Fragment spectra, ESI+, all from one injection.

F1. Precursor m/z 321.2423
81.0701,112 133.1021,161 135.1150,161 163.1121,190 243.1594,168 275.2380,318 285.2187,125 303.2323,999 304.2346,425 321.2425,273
Composition C20H33O3+; not identified further. Retention 311 s.

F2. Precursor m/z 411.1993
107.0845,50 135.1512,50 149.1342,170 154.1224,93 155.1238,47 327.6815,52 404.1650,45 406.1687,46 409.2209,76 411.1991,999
Tentative composition C19H32NaO8+. This scan alone may not settle the call. Retention 321 s.

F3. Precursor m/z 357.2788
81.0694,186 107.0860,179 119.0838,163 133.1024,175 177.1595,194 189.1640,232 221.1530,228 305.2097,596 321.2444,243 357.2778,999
Composition C24H37O2+; not identified further. This scan alone may not settle the call. Retention 326 s.

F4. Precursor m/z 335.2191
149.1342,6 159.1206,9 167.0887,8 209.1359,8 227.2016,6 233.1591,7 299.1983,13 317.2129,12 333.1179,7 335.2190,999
Tentative composition C18H32NaO4+. Retention 328 s.

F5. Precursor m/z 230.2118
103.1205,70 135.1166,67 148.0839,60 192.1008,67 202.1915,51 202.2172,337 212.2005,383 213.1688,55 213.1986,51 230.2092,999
Tentative composition C13H28NO2+. Retention 319 s.

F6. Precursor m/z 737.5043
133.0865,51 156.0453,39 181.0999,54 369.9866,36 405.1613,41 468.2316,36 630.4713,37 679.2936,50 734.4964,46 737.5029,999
Tentative composition C36H74NaO13+. This ion alone may not settle the call. Retention 338 s.

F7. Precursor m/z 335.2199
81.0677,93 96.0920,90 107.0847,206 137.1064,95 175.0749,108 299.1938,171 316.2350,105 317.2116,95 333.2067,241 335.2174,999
Small ions: 137.1064 C8H13N2+, 107.0847 C8H11+. No confident formula. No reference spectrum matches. Retention 316 s.

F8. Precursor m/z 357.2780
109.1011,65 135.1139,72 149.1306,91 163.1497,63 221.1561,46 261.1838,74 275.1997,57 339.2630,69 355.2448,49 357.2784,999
Composition C24H37O2+; not identified further. Retention 330 s.

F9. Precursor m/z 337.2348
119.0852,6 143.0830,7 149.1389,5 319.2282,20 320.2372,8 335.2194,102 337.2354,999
Tentative composition C20H33O4+. This scan alone may not settle the call. Retention 325 s.

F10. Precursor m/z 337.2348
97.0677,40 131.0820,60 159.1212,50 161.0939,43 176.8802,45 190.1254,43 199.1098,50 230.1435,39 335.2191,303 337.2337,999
Tentative composition C20H33O4+. This scan alone may not settle the call. Retention 320 s.

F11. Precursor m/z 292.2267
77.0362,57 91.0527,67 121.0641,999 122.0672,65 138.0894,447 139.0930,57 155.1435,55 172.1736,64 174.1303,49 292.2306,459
Tentative composition C18H30NO2+. This ion alone may not settle the call. (p = 0.55). Retention 335 s.
Peaks: m/z 121.0641 C8H9O+

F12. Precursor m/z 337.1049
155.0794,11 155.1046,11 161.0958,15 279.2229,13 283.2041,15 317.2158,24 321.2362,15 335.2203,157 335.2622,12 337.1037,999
Tentative composition C18H18NaO5+. This scan alone may not settle the call. Retention 332 s.

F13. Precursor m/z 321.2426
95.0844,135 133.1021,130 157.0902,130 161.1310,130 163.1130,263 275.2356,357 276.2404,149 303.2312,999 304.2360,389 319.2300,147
Composition C20H33O3+; not identified further. Retention 317 s.

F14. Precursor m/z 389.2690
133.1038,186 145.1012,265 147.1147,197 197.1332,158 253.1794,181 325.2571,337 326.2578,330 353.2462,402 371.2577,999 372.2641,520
Likely formula C24H36O4 ([M+H]+, ion C24H37O4+). Likely class: Steroids and steroid derivatives. (p = 0.81). Retention 316 s.
Structure candidates for C24H36O4 [M+H]+, most likely first: 3,12-Diketocholanic acid, CC(CCC(=O)O)C1CCC2C3CCC4CC(=O)CCC4(C)C3CC(=O)C12C, p=0.40; 9(11),(5beta)-Cholenic acid-3alpha-ol-12-one, CC(CCC(=O)O)C1CCC2C3CCC4CC(O)CCC4(C)C3=CC(=O)C12C, p=0.10; 3alpha-Hydroxy-12-oxo-5beta-chol-8(14)-en-24-oic Acid, CC(CCC(=O)O)C1CCC2=C3CCC4CC(O)CCC4(C)C3CC(=O)C21C, p=0.06; 3,11-Dioxo-5beta-cholan-24-oic Acid, CC(CCC(=O)O)C1CCC2C3CCC4CC(=O)CCC4(C)C3C(=O)CC12C, p=0.04; 7,12-Dioxo-5beta-cholan-24-oic acid, CC(CCC(=O)O)C1CCC2C3C(=O)CC4CCCCC4(C)C3CC(=O)C12C, p=0.04; not listed, p=0.36
Peaks: m/z 372.2641 C24H36O3+•; m/z 371.2577 C24H35O3+ loss of H2O; m/z 353.2462 C24H33O2+ loss of 2 H2O; m/z 326.2578 C23H34O+•; m/z 253.1794 C15H25O3+; m/z 145.1012 C11H13+

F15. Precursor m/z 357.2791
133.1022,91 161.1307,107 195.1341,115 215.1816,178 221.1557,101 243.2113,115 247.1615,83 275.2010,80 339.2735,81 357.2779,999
Composition C24H37O2+; not identified further. Retention 331 s.

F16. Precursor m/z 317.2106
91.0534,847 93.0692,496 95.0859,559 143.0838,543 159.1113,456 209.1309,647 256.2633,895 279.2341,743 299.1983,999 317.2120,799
Composition C20H29O3+; not identified further. Retention 318 s.

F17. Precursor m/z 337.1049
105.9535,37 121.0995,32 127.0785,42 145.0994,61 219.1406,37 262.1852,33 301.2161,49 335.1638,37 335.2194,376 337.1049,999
Tentative composition C18H18NaO5+. This scan alone may not settle the call. Retention 331 s.

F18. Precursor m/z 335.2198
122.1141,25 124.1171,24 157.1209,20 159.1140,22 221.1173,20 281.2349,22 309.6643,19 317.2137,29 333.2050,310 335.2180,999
Tentative composition C20H31O4+. This scan alone may not settle the call. Retention 310 s.

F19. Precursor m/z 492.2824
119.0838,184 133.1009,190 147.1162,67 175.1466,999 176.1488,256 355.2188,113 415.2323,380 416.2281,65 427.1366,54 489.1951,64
Likely formula C23H38O10 ([M+NH4]+, ion C23H42NO10+). This scan alone may not settle the call. (p = 0.85). Retention 333 s.
Peaks: m/z 416.2281 C20H34NO8+ loss of C3H8O2; m/z 415.2323 C21H35O8+ loss of C2H7NO2; m/z 175.1466 C13H19+; m/z 147.1162 C11H15+; m/z 133.1009 C10H13+

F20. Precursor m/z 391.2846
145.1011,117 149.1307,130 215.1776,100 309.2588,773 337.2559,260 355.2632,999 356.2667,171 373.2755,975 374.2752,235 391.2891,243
Composition C24H39O4+; not identified further. This scan alone may not settle the call. Retention 312 s.

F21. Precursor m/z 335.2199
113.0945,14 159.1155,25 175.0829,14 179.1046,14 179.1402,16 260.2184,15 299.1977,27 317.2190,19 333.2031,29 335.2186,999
Tentative composition C20H31O4+. This scan alone may not settle the call. Retention 328 s.

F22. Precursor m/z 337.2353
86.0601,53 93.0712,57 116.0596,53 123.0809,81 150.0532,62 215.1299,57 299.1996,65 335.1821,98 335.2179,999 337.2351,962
Tentative composition C20H33O4+. This scan alone may not settle the call. Retention 321 s.

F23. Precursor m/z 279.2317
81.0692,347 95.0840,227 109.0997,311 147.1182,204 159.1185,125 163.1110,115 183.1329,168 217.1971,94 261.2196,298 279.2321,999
Composition C18H31O2+; not identified further. Retention 326 s.

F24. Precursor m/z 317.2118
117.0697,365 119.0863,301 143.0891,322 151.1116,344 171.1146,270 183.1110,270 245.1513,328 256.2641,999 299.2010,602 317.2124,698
Losses from the precursor: H2O to 299.2010. Small ions: 151.1116 C10H15O+, 117.0697 C9H9+. No confident formula. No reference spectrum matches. Retention 317 s.

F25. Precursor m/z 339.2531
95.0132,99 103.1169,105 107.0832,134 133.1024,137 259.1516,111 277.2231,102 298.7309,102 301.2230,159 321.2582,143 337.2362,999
Small ions: 95.0132 C5H3O2+. No confident formula. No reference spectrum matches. Retention 336 s.

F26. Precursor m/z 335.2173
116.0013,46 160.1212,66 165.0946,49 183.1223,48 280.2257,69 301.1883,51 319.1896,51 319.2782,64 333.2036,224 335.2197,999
Tentative composition C18H32NaO4+. This scan alone may not settle the call. Retention 315 s.

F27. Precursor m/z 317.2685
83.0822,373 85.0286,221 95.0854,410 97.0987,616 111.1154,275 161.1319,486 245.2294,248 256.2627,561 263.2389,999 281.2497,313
Tentative composition C18H37O4+. Much of the strong signal is not assigned to this ion. Retention 312 s.

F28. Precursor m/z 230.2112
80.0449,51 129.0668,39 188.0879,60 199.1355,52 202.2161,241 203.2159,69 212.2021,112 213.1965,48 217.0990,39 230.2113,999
Tentative composition C13H28NO2+. Retention 317 s.

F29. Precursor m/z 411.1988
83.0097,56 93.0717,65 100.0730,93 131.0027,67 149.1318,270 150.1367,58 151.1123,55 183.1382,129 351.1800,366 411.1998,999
Tentative composition C19H32NaO8+. (p = 0.58). Retention 323 s.
Peaks: m/z 411.1998 C19H32NaO8+ precursor; m/z 351.1800 C19H27O6+ loss of H5NaO2; m/z 183.1382 C11H19O2+; m/z 149.1318 C11H17+; m/z 83.0097 C2H4NaO2+

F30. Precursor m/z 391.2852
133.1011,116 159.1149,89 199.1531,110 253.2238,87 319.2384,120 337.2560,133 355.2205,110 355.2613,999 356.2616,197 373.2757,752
Composition C24H39O4+; not identified further. Retention 309 s.

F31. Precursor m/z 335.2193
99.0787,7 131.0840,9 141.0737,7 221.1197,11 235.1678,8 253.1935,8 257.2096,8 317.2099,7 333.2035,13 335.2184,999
Tentative composition C20H31O4+. This scan alone may not settle the call. Retention 323 s.

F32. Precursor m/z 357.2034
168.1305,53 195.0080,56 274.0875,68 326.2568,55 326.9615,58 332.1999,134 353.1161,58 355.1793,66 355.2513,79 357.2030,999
Tentative composition C20H30NaO4+. This ion alone may not settle the call. Retention 319 s.

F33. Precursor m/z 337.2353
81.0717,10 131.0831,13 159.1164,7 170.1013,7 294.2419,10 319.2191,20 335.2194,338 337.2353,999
Tentative composition C20H33O4+. This scan alone may not settle the call. Retention 324 s.

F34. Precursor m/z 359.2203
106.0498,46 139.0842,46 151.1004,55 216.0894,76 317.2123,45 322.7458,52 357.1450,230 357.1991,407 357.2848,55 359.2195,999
Tentative composition C20H32NaO4+. This ion alone may not settle the call. Retention 329 s.

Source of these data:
Source: Homo sapiens
Mass spectrometer: maXis impact HD
Study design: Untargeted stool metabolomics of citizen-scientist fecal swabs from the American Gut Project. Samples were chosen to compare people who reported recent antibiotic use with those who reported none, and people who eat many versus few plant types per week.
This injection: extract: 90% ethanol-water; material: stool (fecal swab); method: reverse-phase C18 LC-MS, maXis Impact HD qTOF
Title: American Gut Phase 1 - Metabolomics
Accession: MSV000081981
